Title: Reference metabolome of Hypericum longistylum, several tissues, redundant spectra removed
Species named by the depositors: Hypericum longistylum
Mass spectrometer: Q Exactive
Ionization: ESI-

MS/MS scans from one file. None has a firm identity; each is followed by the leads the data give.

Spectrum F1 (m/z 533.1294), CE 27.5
59.0137:4[C2H3O2-] 71.0139:2 85.0296:12[C4H5O2-] 87.0087:2 89.0244:2 93.0347:5[C6H5O-] 96.9602:9 96.9697:2 109.0297:8[C6H5O2-] 117.0345:2 123.0454:4[C7H7O2-] 127.0403:2 135.0454:23[C8H7O2-] 147.0453:2 151.0399:3 161.0245:3 173.0459:3 177.0197:7[C9H5O4-] 179.0351:12[C9H7O4-] 189.0197:12 190.0269:3 191.0562:100[C7H11O6-] 192.0598:5 205.0142:2 216.0059:2 217.0143:5 219.0303:6[C11H7O5-] 231.0299:2 243.1257:2 261.0407:3 315.0872:5[C17H15O6-] 341.0666:35[C18H13O7- loss of C7H12O6] 342.0694:5 353.0885:2 359.0783:2 533.1259:11[C25H25O13- (precursor)]
What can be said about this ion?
Best ion formula, uncertain: C25H25O13-. The call may need more than this one scan.

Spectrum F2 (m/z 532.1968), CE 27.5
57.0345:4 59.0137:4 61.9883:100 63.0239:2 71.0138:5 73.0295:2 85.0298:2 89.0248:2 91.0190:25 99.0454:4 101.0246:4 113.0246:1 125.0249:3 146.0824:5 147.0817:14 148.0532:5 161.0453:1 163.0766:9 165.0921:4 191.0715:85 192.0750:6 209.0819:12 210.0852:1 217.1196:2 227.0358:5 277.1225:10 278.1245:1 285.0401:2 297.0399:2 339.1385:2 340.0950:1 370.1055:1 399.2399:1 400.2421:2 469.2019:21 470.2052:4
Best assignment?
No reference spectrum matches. Formula candidates: C22H34N3O10S- (score 0.50, explains 100%). Low-mass fragments fit 146.0824 C6H12NO3-.

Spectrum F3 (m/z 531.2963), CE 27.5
59.0138:10[C2H3O2-] 61.9883:31 87.0453:100[C4H7O2-] 111.0452:9[C6H7O2-] 137.0244:12[C7H5O3-] 165.0195:29[C8H5O4-] 166.0269:16[C8H6O4-•] 179.0352:15[C9H7O4-] 191.0721:17[C11H11O3-] 219.0662:20[C12H11O4-] 220.0735:12[C12H12O4-•] 221.0815:7[C12H13O4-] 229.0865:8[C14H13O3-] 235.0616:8[C12H11O5-] 235.0978:9[C13H15O4-] 262.0847:24[C14H14O5-•] 263.0917:8[C14H15O5-] 300.1366:9 305.1034:18[C16H17O6-] 306.1110:54[C16H18O6-•] 318.1470:29[C18H22O5-•] 332.1270:10[C18H20O6-•] 357.1711:11[C21H25O5- loss of C9H18O3] 359.1861:9[C21H27O5- loss of C9H16O3] 369.2073:64[C23H29O4- loss of C7H14O4] 375.1819:14[C21H27O6- loss of C9H16O2] 376.1512:11 376.1938:14 387.2173:13[C23H31O5- loss of C7H12O3] 401.1975:8[C23H29O6- loss of C7H14O2] 445.2225:67[C25H33O7- loss of C5H10O] 446.2265:20 457.2608:30[C27H37O6- loss of C3H6O2] 458.2623:8 499.2694:17[C29H39O7- loss of CH4O] 531.2954:97[C30H43O8- (precursor)]
Annotation?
Best ion formula, uncertain: C30H43O8-.

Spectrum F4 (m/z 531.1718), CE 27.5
57.0345:8[C3H5O-] 59.0138:8[C2H3O2-] 61.9883:2 71.0139:8[C3H3O2-] 73.0295:2 85.0296:2 89.0246:6[C3H5O3-] 99.0089:7[C4H3O3-] 99.0453:4 101.0245:6[C4H5O3-] 111.0089:3 113.0246:3 125.0610:6[C7H9O2-] 139.0041:3 140.0118:5 141.0197:5[C6H5O4-] 149.0455:2 161.0459:3 165.9910:2 166.9985:3 168.0067:19[C7H4O5-•] 179.0716:9[C10H11O3-] 195.0665:4[C10H11O4-] 207.0667:8[C11H11O4-] 223.0609:4[C11H11O5-] 224.0691:95[C11H12O5-•] 225.0767:100[C11H13O5-] 226.0802:7 237.0772:2 369.1186:2 387.1298:84[C17H23O10- loss of C6H8O4] 388.1335:10 429.1404:43[C19H25O11- loss of C4H6O3] 430.1435:6 469.1717:5[C22H29O11- loss of CH2O3] 531.1714:40[C23H31O14- (precursor)]
Which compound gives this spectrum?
Likely formula C23H32O14 ([M-H]-, ion C23H31O14-).

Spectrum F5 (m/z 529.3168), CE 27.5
57.0345:1 99.0814:1 123.0815:2 125.0610:10[C7H9O2-] 125.0975:2 163.0399:2 205.0502:3 221.0814:1 231.0663:1 233.0819:6[C13H13O4-] 235.0975:2 245.0821:2 247.0975:45[C14H15O4-] 248.1008:4 259.0969:2 261.1132:5[C15H17O4-] 271.0975:2 275.0920:5[C15H15O5-] 289.1083:100[C16H17O5-] 290.1138:18 301.1081:2 301.1446:2 303.1249:2 315.1606:2 367.1928:2 371.1873:3 385.2021:73[C23H29O5- loss of C8H16O2] 386.2061:11 428.2178:3 429.2675:5 442.2342:2 443.2436:2 497.2909:85[C30H41O6- loss of CH4O] 498.2943:19 511.3082:2 529.3168:84[C31H45O7- (precursor)]
Annotation?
Best ion formula, uncertain: C31H45O7-.

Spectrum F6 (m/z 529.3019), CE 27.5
59.0138:7[C2H3O2-] 61.9883:3 71.0139:6[C3H3O2-] 73.0296:1 85.0296:2 89.0246:5[C3H5O3-] 101.0246:7[C4H5O3-] 113.0247:3 119.0353:2 161.0457:3 179.0568:1 191.0560:1 195.1391:9[C12H19O2-] 223.1339:6[C13H19O3-] 253.0929:34[C9H17O8-] 254.0963:2 256.1316:1 275.2018:6[C18H27O2-] 293.2122:100[C18H29O3-] 294.2157:12
What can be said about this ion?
Tentatively the lipid MGMG 18:3;O (C27H46O10, [M-H]-).

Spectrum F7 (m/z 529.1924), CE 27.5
57.0345:5[C3H5O-] 61.9884:2 123.0090:6 125.0246:1 137.0247:3 153.0196:14[C7H5O4-] 165.0195:15[C8H5O4-] 191.0567:1 193.0504:1 207.0660:4 208.0741:100[C11H12O4-•] 209.0775:7 223.0976:56[C12H15O4-] 224.1009:4 367.1409:1 385.1504:42[C18H25O9- loss of C6H8O4] 386.1536:5 427.1609:13[C20H27O10- loss of C4H6O3] 428.1652:2 467.1927:2
What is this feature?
Best ion formula, uncertain: C24H33O13-.

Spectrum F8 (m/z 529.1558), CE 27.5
57.0345:1 59.0139:3 60.9931:3 67.0190:9[C4H3O-] 69.0347:2 71.0139:4 81.0347:1 83.0503:2 85.0296:6[C4H5O2-] 87.0089:11[C3H3O3-] 89.0246:1 93.0347:58[C6H5O-] 94.0380:2 99.0092:1 101.0246:1 109.0299:1 111.0454:8[C6H7O2-] 113.0248:1 127.0402:1 129.0194:1 134.0376:16[C8H6O2-•] 137.0250:2 149.0609:5[C9H9O2-] 155.0354:2 173.0458:19[C7H9O5-] 178.0275:8 191.0563:100[C7H11O6-] 192.0601:4 193.0508:22[C10H9O4-] 194.0537:2 367.1035:20[C17H19O9- loss of C6H10O5] 368.1069:2 409.1147:2 529.1548:74[C23H29O14- (precursor)]
What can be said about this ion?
Tentatively COc1cc(C=CC(=O)OC2CC(O)(C(=O)O)CC(O)C2O)ccc1OC1OC(CO)C(O)C(O)C1O or a related isomer (C23H30O14, [M-H]-).
Candidates for C23H30O14 [M-H]-, with the chance of each: COc1cc(C=CC(=O)OC2CC(O)(C(=O)O)CC(O)C2O)ccc1OC1OC(CO)C(O)C(O)C1O (19%); something else (81%)

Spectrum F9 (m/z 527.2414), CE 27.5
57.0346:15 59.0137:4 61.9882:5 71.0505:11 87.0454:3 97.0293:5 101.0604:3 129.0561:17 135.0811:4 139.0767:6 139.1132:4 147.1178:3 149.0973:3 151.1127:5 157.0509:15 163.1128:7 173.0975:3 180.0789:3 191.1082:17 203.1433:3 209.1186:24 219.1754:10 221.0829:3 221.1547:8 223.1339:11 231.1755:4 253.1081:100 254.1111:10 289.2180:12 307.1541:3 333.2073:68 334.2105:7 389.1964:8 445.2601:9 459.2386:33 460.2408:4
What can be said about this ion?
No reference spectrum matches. Formula candidates: C26H40O9P- (score 0.74, explains 94%). The first would be C26H41O9P as [M-H]-. If C26H40O9P-: peaks explained: 445.2601 C26H37O6-, 333.2073 C20H29O4-, 289.2180 C19H29O2-, 253.1081 C13H17O5-, 231.1755 C16H23O-, 223.1339 C13H19O3-, 221.1547 C14H21O2-, 219.1754 C15H23O-, 209.1186 C12H17O3-, 191.1082 C12H15O2-, 163.1128 C11H15O-, 157.0509 C7H9O4-, 151.1127 C10H15O-, 139.0767 C8H11O2-, 135.0811 C9H11O-, 129.0561 C6H9O3-, 97.0293 C5H5O2-, 71.0505 C4H7O-, 57.0346 C3H5O-.

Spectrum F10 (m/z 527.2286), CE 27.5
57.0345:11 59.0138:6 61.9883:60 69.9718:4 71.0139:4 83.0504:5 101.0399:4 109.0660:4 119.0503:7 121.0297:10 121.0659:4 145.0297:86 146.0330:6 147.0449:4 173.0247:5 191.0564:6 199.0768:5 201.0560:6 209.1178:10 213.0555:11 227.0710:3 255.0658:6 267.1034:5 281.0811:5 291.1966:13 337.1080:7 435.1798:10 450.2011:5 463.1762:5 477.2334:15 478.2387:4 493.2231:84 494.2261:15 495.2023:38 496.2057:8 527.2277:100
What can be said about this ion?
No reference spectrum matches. No confident formula. Precursor loses CH4O to 495.2023. Low-mass fragments fit 121.0659 C8H9O-, 83.0504 C5H7O-, 59.0138 C2H3O2-, 57.0345 C3H5O-.

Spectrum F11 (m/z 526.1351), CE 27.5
85.0297:1 93.0348:2 111.0452:1 119.0504:22[C8H7O-] 120.0537:1 135.0453:2 144.0457:100[C9H6NO-] 145.0490:5 155.0349:1 163.0403:50[C9H7O3-] 164.0434:3 173.0457:2 179.0351:1 188.0355:44[C10H6NO3-] 189.0392:2 191.0563:16[C7H11O6-] 337.0925:16[C16H17O8- loss of C10H7NO3] 338.0949:2 353.0864:1
Best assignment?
Best ion formula, uncertain: C26H24NO11-.

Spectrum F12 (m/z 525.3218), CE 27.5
97.0661:4[C6H9O-] 111.0455:1 125.0610:17[C7H9O2-] 151.0403:3[C8H7O3-] 177.0197:5[C9H5O4-] 178.0269:3 205.0500:2 219.0662:17[C12H11O4-] 220.0712:2 221.0817:7[C12H13O4-] 222.0886:2 223.0969:5[C12H15O4-] 233.0819:7[C13H13O4-] 234.0897:5 235.0973:17[C13H15O4-] 236.1030:3 247.0975:6[C14H15O4-] 248.1043:2 261.1131:2 275.1640:4 287.1285:2 289.1451:3[C17H21O4-] 303.1600:21[C18H23O4-] 304.1638:3 355.1909:3[C22H27O4- loss of C10H18O2] 357.2071:2 369.2078:2 373.2020:66[C22H29O5- loss of C10H16O] 374.2066:11 385.2015:3[C23H29O5- loss of C9H16O] 399.2534:2 427.2470:9 428.2530:2 442.2727:9[C27H38O5-•] 443.2799:4[C27H39O5- loss of C5H6O] 525.3217:100[C32H45O6- (precursor)]
Best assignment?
Best ion formula, uncertain: C32H45O6-.

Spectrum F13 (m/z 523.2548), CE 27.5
57.0345:15[C3H5O-] 59.0138:3[C2H3O2-] 61.9883:7 69.0346:3 71.0502:2 83.0502:3[C5H7O-] 85.0295:3[C4H5O2-] 88.9883:8[C2HO4-] 89.0246:2 95.0504:17[C6H7O-] 97.0659:3 99.0817:6[C6H11O-] 101.0609:9[C5H9O2-] 109.0297:2 111.0818:3[C7H11O-] 113.0611:26[C6H9O2-] 121.0659:3 125.0611:55[C7H9O2-] 126.0643:2 137.0609:2 179.1078:3[C11H15O2-] 181.0875:3[C10H13O3-] 193.0870:5[C11H13O3-] 195.1026:4[C11H15O3-] 207.1027:11[C12H15O3-] 225.1134:6[C12H17O4-] 239.1288:6[C13H19O4-] 269.1026:5[C13H17O6-] 271.1549:6[C14H23O5-] 335.1870:4[C19H27O5- loss of C8H12O5] 429.2289:18[C25H33O6- loss of C2H6O4] 430.2296:3 447.2398:5[C25H35O7- loss of C2H4O3] 491.2287:72[C26H35O9- loss of CH4O] 492.2320:13 523.2545:100[C27H39O10- (precursor)]
What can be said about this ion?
Best ion formula, uncertain: C27H39O10-.

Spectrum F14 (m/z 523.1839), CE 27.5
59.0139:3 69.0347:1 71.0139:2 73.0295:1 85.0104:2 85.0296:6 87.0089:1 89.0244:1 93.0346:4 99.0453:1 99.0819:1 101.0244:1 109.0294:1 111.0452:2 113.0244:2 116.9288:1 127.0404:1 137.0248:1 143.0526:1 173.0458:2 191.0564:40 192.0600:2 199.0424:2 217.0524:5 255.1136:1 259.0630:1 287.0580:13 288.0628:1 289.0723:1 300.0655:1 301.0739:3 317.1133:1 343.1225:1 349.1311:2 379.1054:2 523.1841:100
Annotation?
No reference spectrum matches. No confident formula. Low-mass fragments fit 113.0244 C5H5O3-, 93.0346 C6H5O-, 85.0296 C4H5O2-, 59.0139 C2H3O2-.

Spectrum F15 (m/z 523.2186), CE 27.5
59.0138:2 71.0138:2 85.0296:1 89.0245:1 93.0347:1 101.0246:1 109.0297:4[C6H5O2-] 121.0297:11[C7H5O2-] 122.0377:10[C7H6O2-•] 123.0462:1 124.0167:1 135.0455:2 136.0533:1 137.0247:2 147.0455:5[C9H7O2-] 154.0275:1 161.0610:2 165.0559:22[C9H9O3-] 166.0593:1 179.0715:6[C10H11O3-] 255.0295:2 313.1438:1 315.1237:2 346.1422:9 347.1450:1 361.1656:100[C20H25O6- loss of C6H10O5] 362.1691:12 463.2188:1
What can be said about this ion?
Tentatively Secoisolariciresinol monoglucoside, COc1cc(CC(CO)C(COC2OC(CO)C(O)C(O)C2O)Cc2ccc(O)c(OC)c2)ccc1O or a related isomer (C26H36O11, [M-H]-). Class: Lignan glycosides.
Candidates for C26H36O11 [M-H]-, with the chance of each: Secoisolariciresinol monoglucoside, COc1cc(CC(CO)C(COC2OC(CO)C(O)C(O)C2O)Cc2ccc(O)c(OC)c2)ccc1O (55%); something else (45%)

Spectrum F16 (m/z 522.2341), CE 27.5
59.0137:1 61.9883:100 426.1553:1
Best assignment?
Best ion formula, uncertain: C26H36NO10-.
